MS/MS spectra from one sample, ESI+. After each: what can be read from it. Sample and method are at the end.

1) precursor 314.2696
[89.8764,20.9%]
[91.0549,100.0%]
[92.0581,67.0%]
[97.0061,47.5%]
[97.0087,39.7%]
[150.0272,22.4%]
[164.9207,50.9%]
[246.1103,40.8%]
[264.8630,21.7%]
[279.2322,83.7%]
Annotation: Best ion formula, uncertain: C18H36NO3+. This scan alone may not settle the call. Much of the strong signal is not assigned to this ion. The spectrum may be mixed. tR 1983 s. Energy setting: 27.5.

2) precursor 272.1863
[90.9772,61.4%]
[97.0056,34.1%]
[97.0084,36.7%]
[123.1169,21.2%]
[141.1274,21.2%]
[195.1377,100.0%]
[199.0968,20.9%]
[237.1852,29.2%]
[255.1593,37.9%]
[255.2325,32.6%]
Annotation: Best ion formula, uncertain: C14H26NO4+. This spectrum alone may not be enough to confirm it. The spectrum may be mixed. tR 2043 s. Energy setting: 27.5.

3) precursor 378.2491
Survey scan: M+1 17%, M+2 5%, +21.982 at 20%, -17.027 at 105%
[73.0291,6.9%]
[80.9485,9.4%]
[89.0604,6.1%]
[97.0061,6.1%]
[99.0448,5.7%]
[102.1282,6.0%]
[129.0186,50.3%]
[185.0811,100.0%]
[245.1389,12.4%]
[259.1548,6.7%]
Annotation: [M+NH4]+ of C18H32O7, probably Tributyl citrate, CCCCOC(=O)CC(O)(CC(=O)OCCCC)C(=O)OCCCC. Likely class: Carboxylic acids and derivatives. tR 1909 s. Energy setting: 27.5.
Assigned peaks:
  73.0291 C3H5O2+
  89.0604 C4H9O2+
  99.0448 C5H7O2+
  129.0186 C5H5O4+
  185.0811 C9H13O4+
  245.1389 C12H21O5+ (*C(O)(CC(=O)OCCCC)C(=O)OCCCC)
  259.1548 C13H23O5+
Candidates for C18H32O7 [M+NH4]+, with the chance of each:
  0.78 Tributyl citrate, CCCCOC(=O)CC(O)(CC(=O)OCCCC)C(=O)OCCCC
  0.05 tris(2-methylpropyl) 2-hydroxypropane-1,2,3-tricarboxylate, CC(C)COC(=O)CC(O)(CC(=O)OCC(C)C)C(=O)OCC(C)C
  0.17 not listed

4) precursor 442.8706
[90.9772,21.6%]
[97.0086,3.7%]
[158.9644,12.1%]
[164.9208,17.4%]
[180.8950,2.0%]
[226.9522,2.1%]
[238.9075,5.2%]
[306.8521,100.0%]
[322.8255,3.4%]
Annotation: Reads as inorganic or metal-containing ion. The spectrum may be mixed. tR 1983 s. Energy setting: 27.5.

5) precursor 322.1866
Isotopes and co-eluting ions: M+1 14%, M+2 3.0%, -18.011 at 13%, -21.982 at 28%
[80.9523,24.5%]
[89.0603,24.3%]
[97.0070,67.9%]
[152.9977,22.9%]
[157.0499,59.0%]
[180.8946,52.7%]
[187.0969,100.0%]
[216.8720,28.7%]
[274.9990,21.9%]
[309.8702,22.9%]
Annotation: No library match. No confident formula. By mass alone: 89.0603 C4H9O2+. Possible markers: 89.0603 (polyethylene glycol unit). tR 2066 s. Energy setting: 27.5.

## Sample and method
Organism: Homo sapiens
Mass spectrometer: Thermo Q Exactive Orbitrap
Study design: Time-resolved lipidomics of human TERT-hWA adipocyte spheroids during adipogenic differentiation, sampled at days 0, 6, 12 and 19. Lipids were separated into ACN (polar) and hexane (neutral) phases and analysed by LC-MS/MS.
Treatment: adipogenic differentiation cocktail
Material: Adipocyte spheroids
Time: day 12
Method: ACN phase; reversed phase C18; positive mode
Extract: ACN phase
Strain: TERT-hWA
Study: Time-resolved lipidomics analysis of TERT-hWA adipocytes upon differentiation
